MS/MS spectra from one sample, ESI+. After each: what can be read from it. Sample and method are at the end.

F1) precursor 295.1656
295.1666; 8% (precursor),
277.1476; 4%,
259.1380; 2%,
259.0934; 5%,
211.0722; 7% (C9H11N2O4+),
204.0568; 4%,
196.0974; 4% (C10H14NO3+),
159.0280; 40%,
136.0759; 100% (C8H10NO+),
132.1018; 4%,
121.0646; 3%,
120.0808; 5% (C8H10N+),
119.0492; 4% (C8H7O+),
91.0544; 3%,
87.0554; 2%,
86.0966; 14% (C5H12N+),
72.0811; 4%,
70.0656; 3%
Interpretation: [M+H]+ of C15H22N2O4; probably H-Tyr-Ile-OH, CCC(C)C(NC(=O)C(N)Cc1ccc(O)cc1)C(=O)O or a near isomer. Likely class: Carboxylic acids and derivatives. Retention time: 0.7 min.
Possible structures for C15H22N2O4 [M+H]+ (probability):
H-Tyr-Ile-OH, CCC(C)C(NC(=O)C(N)Cc1ccc(O)cc1)C(=O)O: 0.15
H-Tyr-Leu-OH, CC(C)CC(NC(=O)C(N)Cc1ccc(O)cc1)C(=O)O: 0.09
not listed: 0.76

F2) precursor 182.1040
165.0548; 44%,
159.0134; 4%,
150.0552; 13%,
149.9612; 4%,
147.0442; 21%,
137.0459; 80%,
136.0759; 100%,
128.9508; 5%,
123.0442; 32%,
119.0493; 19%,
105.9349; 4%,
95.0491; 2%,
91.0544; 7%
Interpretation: Mass differences fit C2H7N to 137.0459. Low-mass fragments fit 137.0459 C5H5N4O+, 136.0759 C8H10NO+, 123.0442 C7H7O2+. Retention time: 0.9 min.

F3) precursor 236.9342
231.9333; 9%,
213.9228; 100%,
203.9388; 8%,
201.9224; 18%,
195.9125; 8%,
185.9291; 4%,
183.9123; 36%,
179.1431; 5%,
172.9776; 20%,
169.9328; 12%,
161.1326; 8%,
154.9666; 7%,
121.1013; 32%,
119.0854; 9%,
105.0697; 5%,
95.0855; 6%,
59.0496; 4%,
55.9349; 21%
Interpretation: Reads as inorganic or metal-containing ion. Retention time: 6.6 min.

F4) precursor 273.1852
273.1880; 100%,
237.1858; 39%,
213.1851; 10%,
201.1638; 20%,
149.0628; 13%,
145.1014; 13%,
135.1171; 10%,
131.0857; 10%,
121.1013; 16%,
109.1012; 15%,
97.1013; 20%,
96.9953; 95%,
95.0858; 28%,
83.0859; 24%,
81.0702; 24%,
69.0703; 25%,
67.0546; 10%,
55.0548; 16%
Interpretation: Low-mass fragments fit 145.1014 C11H13+, 135.1171 C10H15+, 131.0857 C10H11+, 121.1013 C9H13+, 109.1012 C8H13+, 97.1013 C7H13+, 95.0858 C7H11+, 83.0859 C6H11+, 81.0702 C6H9+, 69.0703 C5H9+, 67.0546 C5H7+, 55.0548 C4H7+. Retention time: 9.0 min.

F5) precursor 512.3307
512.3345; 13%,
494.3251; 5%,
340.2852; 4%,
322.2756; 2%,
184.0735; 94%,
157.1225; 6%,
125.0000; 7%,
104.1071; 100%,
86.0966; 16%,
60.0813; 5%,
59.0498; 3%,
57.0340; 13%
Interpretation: Low-mass fragments fit 157.1225 C9H17O2+, 104.1071 C5H14NO+, 86.0966 C5H12N+, 57.0340 C3H5O+. Retention time: 9.5 min.

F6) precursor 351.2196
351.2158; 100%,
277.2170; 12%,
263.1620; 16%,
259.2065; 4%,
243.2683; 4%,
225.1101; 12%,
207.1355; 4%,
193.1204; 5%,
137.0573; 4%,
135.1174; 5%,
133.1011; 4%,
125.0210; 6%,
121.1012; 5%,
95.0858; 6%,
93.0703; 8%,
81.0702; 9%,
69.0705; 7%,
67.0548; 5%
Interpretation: Low-mass fragments fit 135.1174 C10H15+, 133.1011 C10H13+, 121.1012 C9H13+, 95.0858 C7H11+, 93.0703 C7H9+, 81.0702 C6H9+, 69.0705 C5H9+, 67.0548 C5H7+. Retention time: 9.9 min.

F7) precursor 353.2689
261.2216; 100% (C18H29O+),
243.2113; 39% (C18H27+),
173.1322; 23% (C13H17+),
163.1479; 28% (C12H19+),
159.1172; 22% (C12H15+),
149.1327; 33% (C11H17+),
145.1010; 17% (C11H13+),
135.1169; 35% (C10H15+),
133.1014; 17% (C10H13+),
131.0859; 25% (C10H11+),
121.1013; 48% (C9H13+),
109.1015; 29% (C8H13+),
107.0856; 36% (C8H11+),
95.0856; 53% (C7H11+),
93.0700; 42% (C7H9+),
81.0701; 52% (C6H9+),
79.0546; 22% (C6H7+),
67.0547; 43% (C5H7+)
Interpretation: Tentatively the lipid MG 18:3 (C21H36O4, [M+H]+). Retention time: 9.9 min.

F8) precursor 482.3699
465.3471; 3%,
441.3013; 11%,
368.0042; 3%,
251.1849; 3%,
250.9790; 3%,
215.1650; 6% (C12H23O3+),
197.9221; 4%,
175.1332; 3%,
157.1226; 51% (C9H17O2+),
117.0912; 9% (C6H13O2+),
115.0756; 23% (C6H11O2+),
101.0963; 8% (C6H13O+),
99.0807; 24% (C6H11O+),
91.8895; 3%,
81.0702; 10% (C6H9+),
67.9430; 2%,
59.0497; 40% (C3H7O+),
57.0340; 100% (C3H5O+)
Interpretation: C24H52NO8+; most likely C24H48O8 as [M+NH4]+. No structure assigned. Likely class: Organooxygen compounds. Retention time: 10.0 min.
Possible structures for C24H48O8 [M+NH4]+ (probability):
C=CCOCC(C)OCC(C)OCC(C)OCC(C)OCC(C)OCC(C)OCC(C)O (in silico): 0.22
not listed: 0.78

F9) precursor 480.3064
184.0735; 100% (C5H15NO4P+),
124.9998; 6% (C2H6O4P+),
108.8526; 3%,
104.1071; 88% (C5H14NO+),
86.0966; 16% (C5H12N+),
71.0858; 2%,
60.0812; 6% (C3H10N+)
Interpretation: Tentatively the lipid LPC 15:1 (C23H46NO7P, [M+H]+). Retention time: 10.4 min.

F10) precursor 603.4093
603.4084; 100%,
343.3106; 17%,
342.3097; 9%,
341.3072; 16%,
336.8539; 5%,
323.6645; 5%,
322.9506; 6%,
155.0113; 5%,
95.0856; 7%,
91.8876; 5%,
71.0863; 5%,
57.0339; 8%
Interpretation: Ion formula C30H60NaO10+; adduct and structure open. This ion alone may not settle the call. Retention time: 10.9 min.

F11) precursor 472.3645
472.3631; 44% (precursor),
427.3053; 24% (C24H43O6+),
315.1809; 55% (C16H27O6+),
299.1638; 2%,
277.2162; 5%,
233.1900; 4% (C16H25O+),
209.1174; 9% (C12H17O3+),
177.1125; 4%,
165.0914; 16% (C10H13O2+),
133.0861; 20%,
121.0648; 24% (C8H9O+),
89.0599; 25%,
74.0968; 100%,
57.0704; 12% (C4H9+)
Interpretation: Tentative composition C26H50NO6+. Retention time: 11.1 min.

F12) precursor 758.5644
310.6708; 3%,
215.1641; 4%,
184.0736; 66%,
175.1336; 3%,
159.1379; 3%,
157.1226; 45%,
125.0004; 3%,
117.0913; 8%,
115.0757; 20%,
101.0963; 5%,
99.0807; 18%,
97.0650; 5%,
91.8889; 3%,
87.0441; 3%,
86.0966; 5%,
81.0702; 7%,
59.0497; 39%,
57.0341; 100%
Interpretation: Low-mass fragments fit 157.1226 C9H17O2+, 117.0913 C6H13O2+, 115.0757 C6H11O2+, 99.0807 C6H11O+, 97.0650 C6H9O+, 81.0702 C6H9+, 59.0497 C3H7O+, 57.0341 C3H5O+. Retention time: 11.2 min.

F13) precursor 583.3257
369.3583; 22%,
368.3533; 9%,
341.3055; 66% (C21H41O3+),
317.0641; 7% (C9H18O10P+),
312.2985; 11%,
155.0106; 100% (C3H8O5P+),
123.1170; 15% (C9H15+),
109.1012; 12% (C8H13+),
102.0915; 11%,
98.9842; 25% (H4O4P+),
97.1013; 6% (C7H13+),
95.0856; 17% (C7H11+),
91.8916; 6%,
85.1014; 9% (C6H13+),
83.0857; 10% (C6H11+),
81.0701; 17% (C6H9+),
71.0859; 16% (C5H11+),
57.0704; 23% (C4H9+)
Interpretation: Probably LPI 18:0, C27H53O12P, as [M+H-H2O]+. Retention time: 11.3 min.

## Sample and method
Mass spectrometer: Q Exactive
This injection: method: reverse phase C18, positive ESI, Q Exactive; extract: methanol-water 1:1; material: Burger
Data set: Burger ingredients common human diet
Keywords: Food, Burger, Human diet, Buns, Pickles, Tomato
